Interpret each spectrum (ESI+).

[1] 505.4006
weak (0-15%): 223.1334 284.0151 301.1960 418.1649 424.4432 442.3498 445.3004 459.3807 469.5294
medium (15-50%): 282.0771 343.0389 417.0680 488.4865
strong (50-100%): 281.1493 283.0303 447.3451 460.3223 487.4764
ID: Tentative composition C30H53N2O4+. A better scan would help confirm this. Some main peaks are unassigned, so the spectrum may be mixed. tR 59.5 min.

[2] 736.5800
weak (0-15%): 186.0779
medium (15-50%): 185.0772
strong (50-100%): 184.0735 [C5H15NO4P+]
ID: Tentatively the lipid PC O-32:0;O (C40H82NO8P, [M+H]+). Confidence 0.83. tR 59.5 min.

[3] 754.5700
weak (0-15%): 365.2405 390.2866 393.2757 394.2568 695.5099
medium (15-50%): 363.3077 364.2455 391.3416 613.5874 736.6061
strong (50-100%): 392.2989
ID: Tentative composition C43H81NO7P+. A better scan would help confirm this. tR 59.6 min.

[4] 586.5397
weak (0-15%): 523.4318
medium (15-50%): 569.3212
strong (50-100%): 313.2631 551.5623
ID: Tentative composition C35H72NO5+. A better scan would help confirm this. Some main peaks are unassigned, so the spectrum may be mixed. tR 59.7 min.

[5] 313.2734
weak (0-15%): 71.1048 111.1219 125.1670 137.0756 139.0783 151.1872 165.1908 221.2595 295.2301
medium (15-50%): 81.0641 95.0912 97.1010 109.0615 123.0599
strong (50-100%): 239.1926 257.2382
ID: Tentative composition C19H37O3+. A better scan would help confirm this. Some main peaks are unassigned, so the spectrum may be mixed. tR 59.7 min.

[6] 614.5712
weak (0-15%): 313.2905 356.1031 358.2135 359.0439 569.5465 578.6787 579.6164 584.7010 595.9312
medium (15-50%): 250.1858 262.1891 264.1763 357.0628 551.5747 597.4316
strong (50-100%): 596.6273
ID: Tentative composition C37H76NO5+. Some main peaks are unassigned, so the spectrum may be mixed. tR 59.8 min.

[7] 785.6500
weak (0-15%): 601.5923 [C41H77O2+] 602.5498 [C39H72NO3+]
medium (15-50%): 767.6829
strong (50-100%): 184.0395 [C11H6NO2+] 725.5704 [C42H80NO6P+•] 726.5586
ID: Tentatively the lipid SM 40:2;O2 (C45H89N2O6P, [M+H]+). A better scan would help confirm this. Confidence 0.59. tR 59.8 min.

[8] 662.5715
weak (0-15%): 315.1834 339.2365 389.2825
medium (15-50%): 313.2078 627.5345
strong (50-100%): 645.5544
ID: Tentative composition C41H76NO5+. tR 59.9 min.

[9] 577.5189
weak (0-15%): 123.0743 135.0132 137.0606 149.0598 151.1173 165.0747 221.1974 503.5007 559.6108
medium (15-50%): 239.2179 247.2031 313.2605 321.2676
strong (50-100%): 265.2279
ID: The ion is C37H69O4+. A better scan would help confirm this. Some main peaks are unassigned, so the spectrum may be mixed. tR 60.0 min.

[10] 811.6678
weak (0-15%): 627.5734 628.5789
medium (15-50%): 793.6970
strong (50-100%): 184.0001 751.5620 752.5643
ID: Tentative composition C45H93N2NaO6P+. A better scan would help confirm this. Some main peaks are unassigned, so the spectrum may be mixed. tR 60.1 min.

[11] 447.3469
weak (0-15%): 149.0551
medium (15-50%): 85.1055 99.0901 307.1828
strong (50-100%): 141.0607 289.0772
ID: Tentative composition C28H47O4+. A better scan would help confirm this. Some main peaks are unassigned, so the spectrum may be mixed. tR 60.1 min.

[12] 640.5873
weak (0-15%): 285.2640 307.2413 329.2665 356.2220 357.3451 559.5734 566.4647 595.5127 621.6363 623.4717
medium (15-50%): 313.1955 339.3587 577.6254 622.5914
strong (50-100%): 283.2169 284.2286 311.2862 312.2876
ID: Tentative composition C39H78NO5+. tR 60.1 min.

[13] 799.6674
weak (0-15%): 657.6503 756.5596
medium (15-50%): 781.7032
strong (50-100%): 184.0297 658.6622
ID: Tentative composition C46H92N2O6P+. A better scan would help confirm this. tR 60.2 min.

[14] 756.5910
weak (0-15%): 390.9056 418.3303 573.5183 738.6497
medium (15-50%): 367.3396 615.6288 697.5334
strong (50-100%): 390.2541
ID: The ion is C43H83NO7P+. A better scan would help confirm this. Confidence 0.97. tR 60.2 min.

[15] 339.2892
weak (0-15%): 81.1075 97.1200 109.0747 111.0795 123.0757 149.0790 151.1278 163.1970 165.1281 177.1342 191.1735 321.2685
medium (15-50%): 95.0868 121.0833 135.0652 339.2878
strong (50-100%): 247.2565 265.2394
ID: The ion is C21H39O3+. A better scan would help confirm this. Some main peaks are unassigned, so the spectrum may be mixed. tR 60.2 min.

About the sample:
Source: Mus musculus
Acquired on: LTQ Orbitrap Velos
Preparation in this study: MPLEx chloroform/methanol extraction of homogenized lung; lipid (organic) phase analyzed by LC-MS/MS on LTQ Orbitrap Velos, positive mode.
Time: 2 days
Material: lung
Method: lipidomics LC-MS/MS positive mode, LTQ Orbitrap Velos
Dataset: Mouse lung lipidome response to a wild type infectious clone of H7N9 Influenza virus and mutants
Tags: omics, lipidomics, H7N9
Repository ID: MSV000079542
